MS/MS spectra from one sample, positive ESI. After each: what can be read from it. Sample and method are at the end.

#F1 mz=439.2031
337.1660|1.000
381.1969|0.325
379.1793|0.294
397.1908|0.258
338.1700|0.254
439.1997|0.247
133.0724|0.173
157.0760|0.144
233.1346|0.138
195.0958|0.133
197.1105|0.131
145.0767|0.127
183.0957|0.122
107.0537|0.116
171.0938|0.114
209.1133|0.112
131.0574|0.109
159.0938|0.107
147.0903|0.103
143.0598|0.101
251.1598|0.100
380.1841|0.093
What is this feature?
Neutral losses: C2H2O to 397.1908. Small ions: 157.0760 C10H9N2+, 143.0598 C9H7N2+. RT = 5.2 min

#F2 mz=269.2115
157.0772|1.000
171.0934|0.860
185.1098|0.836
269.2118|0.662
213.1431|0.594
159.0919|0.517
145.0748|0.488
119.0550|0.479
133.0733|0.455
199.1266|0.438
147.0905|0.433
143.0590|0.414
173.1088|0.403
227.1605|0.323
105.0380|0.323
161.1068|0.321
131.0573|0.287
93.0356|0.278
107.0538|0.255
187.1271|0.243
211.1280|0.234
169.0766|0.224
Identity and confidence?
Not annotated. RT = 5.3 min

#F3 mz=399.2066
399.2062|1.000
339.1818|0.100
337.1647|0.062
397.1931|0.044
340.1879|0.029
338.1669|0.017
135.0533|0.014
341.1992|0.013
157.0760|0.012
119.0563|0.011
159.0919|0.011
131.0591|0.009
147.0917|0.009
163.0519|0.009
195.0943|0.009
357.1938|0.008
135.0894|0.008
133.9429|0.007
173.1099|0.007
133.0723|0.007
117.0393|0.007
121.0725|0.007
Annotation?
Small ions: 159.0919 C10H11N2+, 157.0760 C10H9N2+. RT = 5.3 min

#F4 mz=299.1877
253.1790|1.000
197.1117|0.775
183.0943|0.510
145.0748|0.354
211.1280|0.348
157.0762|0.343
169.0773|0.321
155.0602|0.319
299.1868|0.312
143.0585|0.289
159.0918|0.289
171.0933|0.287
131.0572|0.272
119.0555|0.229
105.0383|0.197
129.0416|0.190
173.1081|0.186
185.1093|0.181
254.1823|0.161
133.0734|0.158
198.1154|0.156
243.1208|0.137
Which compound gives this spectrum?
Small ions: 159.0918 C10H11N2+, 157.0762 C10H9N2+. RT = 5.3 min

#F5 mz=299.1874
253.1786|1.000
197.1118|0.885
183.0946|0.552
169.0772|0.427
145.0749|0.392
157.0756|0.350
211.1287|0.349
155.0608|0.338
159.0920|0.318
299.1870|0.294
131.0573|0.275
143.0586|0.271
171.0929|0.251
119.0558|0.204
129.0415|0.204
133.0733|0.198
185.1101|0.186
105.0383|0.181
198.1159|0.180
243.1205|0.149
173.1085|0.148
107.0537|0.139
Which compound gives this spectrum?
Small ions: 159.0920 C10H11N2+, 157.0756 C10H9N2+, 155.0608 C10H7N2+. RT = 5.3 min

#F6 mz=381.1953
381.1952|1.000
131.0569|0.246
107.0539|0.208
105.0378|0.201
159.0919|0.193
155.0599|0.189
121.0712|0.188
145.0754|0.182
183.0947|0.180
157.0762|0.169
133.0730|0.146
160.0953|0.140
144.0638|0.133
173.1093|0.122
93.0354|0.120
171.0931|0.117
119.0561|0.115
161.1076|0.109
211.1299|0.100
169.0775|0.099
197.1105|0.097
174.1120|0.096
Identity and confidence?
Best ion formula, uncertain: C19H22FN8+. A better scan would help confirm this. RT = 5.3 min

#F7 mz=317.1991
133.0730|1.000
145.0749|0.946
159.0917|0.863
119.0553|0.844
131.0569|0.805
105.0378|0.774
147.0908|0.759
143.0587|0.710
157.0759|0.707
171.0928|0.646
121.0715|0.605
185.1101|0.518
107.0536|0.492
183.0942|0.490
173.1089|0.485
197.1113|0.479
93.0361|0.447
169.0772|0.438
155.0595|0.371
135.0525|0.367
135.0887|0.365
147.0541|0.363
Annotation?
Small ions: 159.0917 C10H11N2+, 157.0759 C10H9N2+. RT = 5.4 min

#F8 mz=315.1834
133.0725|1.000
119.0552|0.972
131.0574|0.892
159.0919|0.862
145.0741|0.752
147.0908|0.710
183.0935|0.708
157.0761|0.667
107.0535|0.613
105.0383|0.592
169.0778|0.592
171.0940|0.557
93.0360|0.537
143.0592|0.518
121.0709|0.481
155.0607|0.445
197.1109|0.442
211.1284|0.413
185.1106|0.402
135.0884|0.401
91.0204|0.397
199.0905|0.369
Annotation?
Small ions: 159.0919 C10H11N2+, 157.0761 C10H9N2+, 155.0607 C10H7N2+. RT = 5.4 min

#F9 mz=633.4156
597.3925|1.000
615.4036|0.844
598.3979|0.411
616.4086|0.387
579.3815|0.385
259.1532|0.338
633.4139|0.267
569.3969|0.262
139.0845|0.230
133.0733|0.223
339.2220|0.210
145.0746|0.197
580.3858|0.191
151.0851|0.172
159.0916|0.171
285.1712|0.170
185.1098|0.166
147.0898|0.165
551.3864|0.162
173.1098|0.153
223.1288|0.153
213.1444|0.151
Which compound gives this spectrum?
Composition C40H57O6+; not identified further. Another ion of the same compound would help confirm this. RT = 5.5 min

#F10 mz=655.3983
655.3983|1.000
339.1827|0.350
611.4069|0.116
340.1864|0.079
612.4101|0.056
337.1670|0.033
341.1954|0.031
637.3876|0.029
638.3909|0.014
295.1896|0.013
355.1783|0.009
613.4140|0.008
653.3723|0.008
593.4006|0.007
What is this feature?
Ion C40H56NaO6+, likely [M+Na]+ of C40H56O6; structure open. RT = 5.5 min

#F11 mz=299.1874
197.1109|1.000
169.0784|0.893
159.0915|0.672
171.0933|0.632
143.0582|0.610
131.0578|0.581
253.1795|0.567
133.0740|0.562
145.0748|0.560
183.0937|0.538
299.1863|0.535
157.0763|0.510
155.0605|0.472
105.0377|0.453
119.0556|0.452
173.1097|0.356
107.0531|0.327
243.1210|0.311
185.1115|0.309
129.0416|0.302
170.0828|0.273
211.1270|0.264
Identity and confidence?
Small ions: 159.0915 C10H11N2+, 157.0763 C10H9N2+. RT = 5.5 min

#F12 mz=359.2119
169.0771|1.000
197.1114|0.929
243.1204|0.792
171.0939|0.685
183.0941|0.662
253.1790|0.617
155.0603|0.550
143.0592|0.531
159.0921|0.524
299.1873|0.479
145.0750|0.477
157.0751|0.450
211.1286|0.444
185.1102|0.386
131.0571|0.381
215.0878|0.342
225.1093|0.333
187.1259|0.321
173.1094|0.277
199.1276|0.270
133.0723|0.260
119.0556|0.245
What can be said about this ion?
Small ions: 159.0921 C10H11N2+. RT = 5.5 min

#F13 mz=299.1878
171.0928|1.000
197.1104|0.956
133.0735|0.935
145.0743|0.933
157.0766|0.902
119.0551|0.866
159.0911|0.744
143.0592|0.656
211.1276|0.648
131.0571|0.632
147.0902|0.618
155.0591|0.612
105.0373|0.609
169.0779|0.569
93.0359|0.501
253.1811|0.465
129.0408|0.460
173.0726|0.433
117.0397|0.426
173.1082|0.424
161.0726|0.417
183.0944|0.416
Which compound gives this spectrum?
Neutral losses: CH2O2 to 253.1811. Small ions: 159.0911 C10H11N2+. RT = 5.5 min

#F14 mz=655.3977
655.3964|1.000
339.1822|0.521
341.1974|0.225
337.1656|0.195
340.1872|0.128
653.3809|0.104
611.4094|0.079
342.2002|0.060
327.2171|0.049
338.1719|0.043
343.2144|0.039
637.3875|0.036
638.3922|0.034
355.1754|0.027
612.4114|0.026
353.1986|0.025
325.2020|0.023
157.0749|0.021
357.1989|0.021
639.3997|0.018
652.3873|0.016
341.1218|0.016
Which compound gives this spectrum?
Ion C40H56NaO6+, likely [M+Na]+ of C40H56O6; structure open. RT = 5.5 min

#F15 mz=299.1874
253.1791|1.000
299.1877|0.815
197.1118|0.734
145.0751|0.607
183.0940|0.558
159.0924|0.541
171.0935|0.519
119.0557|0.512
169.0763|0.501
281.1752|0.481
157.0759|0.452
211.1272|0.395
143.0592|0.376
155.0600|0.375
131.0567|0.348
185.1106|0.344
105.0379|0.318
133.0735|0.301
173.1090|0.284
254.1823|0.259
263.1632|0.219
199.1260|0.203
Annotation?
Neutral losses: H2O to 281.1752. Small ions: 157.0759 C10H9N2+. RT = 5.5 min

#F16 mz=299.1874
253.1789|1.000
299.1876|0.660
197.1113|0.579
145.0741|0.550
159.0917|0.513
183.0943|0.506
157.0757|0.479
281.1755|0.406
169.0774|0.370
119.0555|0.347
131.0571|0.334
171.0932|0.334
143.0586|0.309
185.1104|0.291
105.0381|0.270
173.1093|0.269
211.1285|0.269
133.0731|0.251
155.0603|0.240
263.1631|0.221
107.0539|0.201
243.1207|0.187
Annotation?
Neutral losses: H2O to 281.1755. Small ions: 159.0917 C10H11N2+, 157.0757 C10H9N2+. RT = 5.6 min

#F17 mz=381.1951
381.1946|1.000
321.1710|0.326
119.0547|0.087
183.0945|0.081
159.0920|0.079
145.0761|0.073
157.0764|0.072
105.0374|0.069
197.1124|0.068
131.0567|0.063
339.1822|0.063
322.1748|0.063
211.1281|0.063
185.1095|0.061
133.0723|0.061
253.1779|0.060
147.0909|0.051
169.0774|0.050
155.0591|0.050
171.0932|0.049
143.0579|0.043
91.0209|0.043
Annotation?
Best ion formula, uncertain: C19H22FN8+. A better scan would help confirm this. RT = 5.6 min

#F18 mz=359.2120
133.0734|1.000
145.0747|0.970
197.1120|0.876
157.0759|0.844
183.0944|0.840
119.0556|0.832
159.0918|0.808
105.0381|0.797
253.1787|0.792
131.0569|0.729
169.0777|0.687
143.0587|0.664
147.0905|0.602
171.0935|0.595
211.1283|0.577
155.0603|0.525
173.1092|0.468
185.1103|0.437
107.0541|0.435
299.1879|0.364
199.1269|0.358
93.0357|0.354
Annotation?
Small ions: 159.0918 C10H11N2+, 157.0759 C10H9N2+. RT = 5.6 min

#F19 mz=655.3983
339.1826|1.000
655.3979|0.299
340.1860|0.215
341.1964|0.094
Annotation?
Composition C40H56NaO6+; not identified further. RT = 5.6 min

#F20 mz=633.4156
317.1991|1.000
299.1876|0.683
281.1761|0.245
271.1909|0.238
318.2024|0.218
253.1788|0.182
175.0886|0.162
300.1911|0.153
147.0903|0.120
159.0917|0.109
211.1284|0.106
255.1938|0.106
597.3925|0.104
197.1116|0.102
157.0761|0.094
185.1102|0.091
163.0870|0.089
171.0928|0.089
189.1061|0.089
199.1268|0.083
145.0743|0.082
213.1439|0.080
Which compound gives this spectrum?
Composition C40H57O6+; not identified further. Another ion of the same compound would help confirm this. RT = 5.7 min

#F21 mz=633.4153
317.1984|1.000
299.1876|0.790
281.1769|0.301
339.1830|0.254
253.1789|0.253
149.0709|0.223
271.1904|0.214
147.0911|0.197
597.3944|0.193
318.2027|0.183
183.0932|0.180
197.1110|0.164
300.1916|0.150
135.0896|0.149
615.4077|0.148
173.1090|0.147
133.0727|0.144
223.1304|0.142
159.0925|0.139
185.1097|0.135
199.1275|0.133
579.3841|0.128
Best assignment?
Composition C40H57O6+; not identified further. Another ion of the same compound would help confirm this. RT = 5.7 min

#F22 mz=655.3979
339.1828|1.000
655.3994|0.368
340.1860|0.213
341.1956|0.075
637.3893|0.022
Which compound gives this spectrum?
Composition C40H56NaO6+; not identified further. RT = 5.7 min

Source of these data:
Source: Sarcophyton glaucum
MS platform: maXis
Sample metadata: material: soft coral crude extract; latitude and longitude as deposited: 7.18 N, 134.36 E; method: C18 reverse phase, ESI positive, maXis; extract: dichloromethane-methanol (1:1); strain: S. glaucum clade F; setting: Wonder Channel
Study: Sarcophyton coral samples from Palau
Tags: Sarcophyton, cembrane, cembranoid, terpene, diterpene, Palau
